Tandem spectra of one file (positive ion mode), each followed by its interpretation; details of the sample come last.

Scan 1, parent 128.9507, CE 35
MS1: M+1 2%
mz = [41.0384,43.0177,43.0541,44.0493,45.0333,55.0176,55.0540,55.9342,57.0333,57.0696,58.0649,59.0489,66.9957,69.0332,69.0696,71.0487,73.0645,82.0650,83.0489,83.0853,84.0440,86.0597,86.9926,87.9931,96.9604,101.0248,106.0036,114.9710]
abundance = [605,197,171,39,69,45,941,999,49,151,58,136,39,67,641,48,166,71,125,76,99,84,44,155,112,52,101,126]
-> Tentative composition C2H3Cl2O2+. This spectrum alone may not be enough to confirm it. Some main peaks are unassigned, so the spectrum may be mixed. RT = 3.7 min

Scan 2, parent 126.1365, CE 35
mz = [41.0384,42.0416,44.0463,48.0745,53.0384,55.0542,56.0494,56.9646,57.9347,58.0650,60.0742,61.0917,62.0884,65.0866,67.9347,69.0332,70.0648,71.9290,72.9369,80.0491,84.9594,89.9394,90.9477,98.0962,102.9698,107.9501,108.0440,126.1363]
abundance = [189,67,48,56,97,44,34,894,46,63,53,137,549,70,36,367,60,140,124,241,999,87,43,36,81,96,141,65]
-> Not annotated. The spectrum may be mixed. RT = 3.7 min

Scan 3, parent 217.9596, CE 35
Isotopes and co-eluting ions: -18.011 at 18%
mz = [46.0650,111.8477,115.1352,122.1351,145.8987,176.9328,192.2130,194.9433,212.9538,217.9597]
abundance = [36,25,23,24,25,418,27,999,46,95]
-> Probably not a sample metabolite as such: salt cluster ion, C4H7NO3NaK2+. (p = 0.97). RT = 3.7 min

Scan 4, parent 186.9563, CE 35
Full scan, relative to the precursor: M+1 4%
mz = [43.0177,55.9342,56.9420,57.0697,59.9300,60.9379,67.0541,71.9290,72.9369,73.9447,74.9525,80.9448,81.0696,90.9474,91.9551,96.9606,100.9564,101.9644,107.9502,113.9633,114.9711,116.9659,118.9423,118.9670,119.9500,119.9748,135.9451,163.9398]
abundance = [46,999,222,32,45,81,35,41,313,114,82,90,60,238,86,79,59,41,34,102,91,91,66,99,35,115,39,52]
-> Likely inorganic or metal-containing ion. (p = 0.80). RT = 3.7 min

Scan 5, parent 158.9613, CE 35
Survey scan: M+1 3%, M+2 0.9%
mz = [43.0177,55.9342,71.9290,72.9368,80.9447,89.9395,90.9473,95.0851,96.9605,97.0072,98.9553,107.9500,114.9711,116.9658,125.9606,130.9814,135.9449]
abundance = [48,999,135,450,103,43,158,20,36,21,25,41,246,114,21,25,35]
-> Likely inorganic or metal-containing ion. (p = 0.80). RT = 3.7 min

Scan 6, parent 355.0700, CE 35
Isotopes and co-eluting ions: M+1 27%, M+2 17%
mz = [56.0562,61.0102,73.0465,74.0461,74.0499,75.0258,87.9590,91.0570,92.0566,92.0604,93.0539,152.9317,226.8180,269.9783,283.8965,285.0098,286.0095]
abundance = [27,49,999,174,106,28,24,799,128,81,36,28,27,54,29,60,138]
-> Likely siloxane background ion. This scan alone may not settle the call. (p = 0.93). RT = 3.7 min

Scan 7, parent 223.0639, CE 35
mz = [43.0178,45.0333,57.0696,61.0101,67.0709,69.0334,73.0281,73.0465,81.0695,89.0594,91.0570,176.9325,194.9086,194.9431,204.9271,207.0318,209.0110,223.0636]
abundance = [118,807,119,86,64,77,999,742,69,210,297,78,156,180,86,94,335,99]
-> No annotation. RT = 3.7 min

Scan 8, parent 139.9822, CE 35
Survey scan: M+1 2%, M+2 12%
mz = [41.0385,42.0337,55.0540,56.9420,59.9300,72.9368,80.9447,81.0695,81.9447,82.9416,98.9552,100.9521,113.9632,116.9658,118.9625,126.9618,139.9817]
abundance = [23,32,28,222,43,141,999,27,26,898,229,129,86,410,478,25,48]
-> Likely inorganic or metal-containing ion. (p = 0.80). RT = 3.7 min

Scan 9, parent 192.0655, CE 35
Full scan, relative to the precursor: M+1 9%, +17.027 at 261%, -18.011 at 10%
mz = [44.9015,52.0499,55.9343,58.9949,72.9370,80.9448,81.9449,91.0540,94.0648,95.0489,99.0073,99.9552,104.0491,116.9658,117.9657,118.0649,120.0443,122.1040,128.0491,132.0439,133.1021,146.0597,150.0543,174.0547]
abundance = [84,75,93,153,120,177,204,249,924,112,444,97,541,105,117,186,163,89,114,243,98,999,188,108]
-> Tentatively 4-anilino-4-oxobut-2-enoic acid, O=C(O)C=CC(=O)Nc1ccccc1 (C10H9NO3, [M+H]+). (p = 0.56). RT = 3.7 min.
Structure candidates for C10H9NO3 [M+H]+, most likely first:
4-anilino-4-oxobut-2-enoic acid, O=C(O)C=CC(=O)Nc1ccccc1 56%
not listed 44%
Assigned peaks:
91.0540: C7H7+
94.0648: C6H8N+ (loss of C4H2O3)
95.0489: C6H7O+ (loss of C4H3NO2)
99.0073: C4H3O3+ (loss of C6H7N)
104.0491: C7H6N+ (loss of C3H4O3)
118.0649: C8H8N+ (loss of C2H2O3)
120.0443: C7H6NO+ (loss of C3H4O2)
128.0491: C9H6N+ (loss of CH2O2 + H2O)
132.0439: C8H6NO+ (loss of C2H4O2)
146.0597: C9H8NO+ (loss of CH2O2)
150.0543: C8H8NO2+ (loss of C2H2O)
174.0547: C10H8NO2+ (loss of H2O)

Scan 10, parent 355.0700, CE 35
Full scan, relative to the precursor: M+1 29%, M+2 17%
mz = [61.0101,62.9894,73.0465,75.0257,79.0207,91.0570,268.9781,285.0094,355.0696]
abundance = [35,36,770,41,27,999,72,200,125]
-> Likely siloxane background ion. (p = 0.95). RT = 3.7 min

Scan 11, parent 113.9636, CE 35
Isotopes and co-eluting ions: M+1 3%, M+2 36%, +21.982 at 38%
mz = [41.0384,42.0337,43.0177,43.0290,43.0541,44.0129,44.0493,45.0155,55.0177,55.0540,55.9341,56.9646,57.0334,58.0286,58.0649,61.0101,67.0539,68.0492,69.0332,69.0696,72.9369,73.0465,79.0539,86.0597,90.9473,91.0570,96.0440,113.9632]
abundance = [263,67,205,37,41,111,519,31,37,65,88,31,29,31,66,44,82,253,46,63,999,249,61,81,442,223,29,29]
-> No annotation. RT = 3.7 min

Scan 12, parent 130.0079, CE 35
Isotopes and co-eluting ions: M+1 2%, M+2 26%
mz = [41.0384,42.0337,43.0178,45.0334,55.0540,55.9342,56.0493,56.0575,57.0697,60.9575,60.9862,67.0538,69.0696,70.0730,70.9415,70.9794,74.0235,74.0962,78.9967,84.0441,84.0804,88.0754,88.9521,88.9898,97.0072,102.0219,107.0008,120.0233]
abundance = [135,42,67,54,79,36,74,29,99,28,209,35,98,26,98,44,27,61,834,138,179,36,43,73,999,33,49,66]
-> No confident match or formula. RT = 3.7 min

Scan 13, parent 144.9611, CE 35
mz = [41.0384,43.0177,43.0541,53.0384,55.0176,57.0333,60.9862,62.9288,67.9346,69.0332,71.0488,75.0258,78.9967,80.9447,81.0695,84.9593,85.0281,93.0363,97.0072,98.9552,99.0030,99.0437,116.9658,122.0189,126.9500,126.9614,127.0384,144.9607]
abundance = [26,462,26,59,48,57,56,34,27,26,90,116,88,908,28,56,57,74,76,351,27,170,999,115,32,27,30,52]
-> Losses from the precursor: CO to 116.9658, CH2O2 to 98.9552, CH2O2 + H2O to 80.9447. The spectrum may be mixed. RT = 3.7 min

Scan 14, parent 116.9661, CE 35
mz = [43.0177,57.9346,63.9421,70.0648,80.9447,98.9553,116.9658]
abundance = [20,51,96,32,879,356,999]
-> Likely inorganic or metal-containing ion. (p = 0.80). RT = 3.7 min

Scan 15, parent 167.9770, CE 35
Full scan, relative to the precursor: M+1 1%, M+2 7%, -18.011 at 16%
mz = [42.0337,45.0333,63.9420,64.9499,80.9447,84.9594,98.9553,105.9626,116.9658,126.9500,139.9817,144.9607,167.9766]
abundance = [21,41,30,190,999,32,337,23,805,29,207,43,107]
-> Likely inorganic or metal-containing ion. (p = 0.80). RT = 3.7 min

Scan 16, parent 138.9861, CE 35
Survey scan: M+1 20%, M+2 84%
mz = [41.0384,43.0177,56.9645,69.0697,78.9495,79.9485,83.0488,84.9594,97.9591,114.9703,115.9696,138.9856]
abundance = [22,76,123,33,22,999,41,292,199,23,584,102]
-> Likely inorganic or metal-containing ion. (p = 0.80). RT = 3.7 min

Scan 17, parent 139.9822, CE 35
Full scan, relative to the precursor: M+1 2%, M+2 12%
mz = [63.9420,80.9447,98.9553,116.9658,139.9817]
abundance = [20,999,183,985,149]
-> Likely inorganic or metal-containing ion. (p = 0.80). RT = 3.7 min

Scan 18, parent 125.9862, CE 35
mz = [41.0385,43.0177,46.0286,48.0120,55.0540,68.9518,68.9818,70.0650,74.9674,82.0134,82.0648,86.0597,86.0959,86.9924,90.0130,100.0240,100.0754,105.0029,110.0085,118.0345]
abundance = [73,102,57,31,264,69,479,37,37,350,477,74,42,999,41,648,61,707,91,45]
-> Probably not a sample metabolite as such: magnesium adduct ion, MgC3H4NOS+. (p = 0.66) The spectrum may be mixed. RT = 3.7 min

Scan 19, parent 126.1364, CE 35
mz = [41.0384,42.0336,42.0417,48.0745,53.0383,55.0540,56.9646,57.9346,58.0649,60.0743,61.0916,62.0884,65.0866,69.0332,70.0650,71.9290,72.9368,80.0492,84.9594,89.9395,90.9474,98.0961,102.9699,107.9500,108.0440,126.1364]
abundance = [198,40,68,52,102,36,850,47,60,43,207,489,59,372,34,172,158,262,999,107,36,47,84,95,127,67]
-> Unknown. The spectrum may be mixed. RT = 3.7 min

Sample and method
Species: Homo sapiens
Acquired on: Thermo Orbitrap Fusion Lumos Tribrid
Sample metadata: method: reversed-phase positive; time: day 28 after CAR T infusion; clinical group: leukemia, short-term responder to CD19 CAR T therapy; treatment: CD19 CAR T cell therapy; material: bone marrow serum; outcome: Short term responders
Project: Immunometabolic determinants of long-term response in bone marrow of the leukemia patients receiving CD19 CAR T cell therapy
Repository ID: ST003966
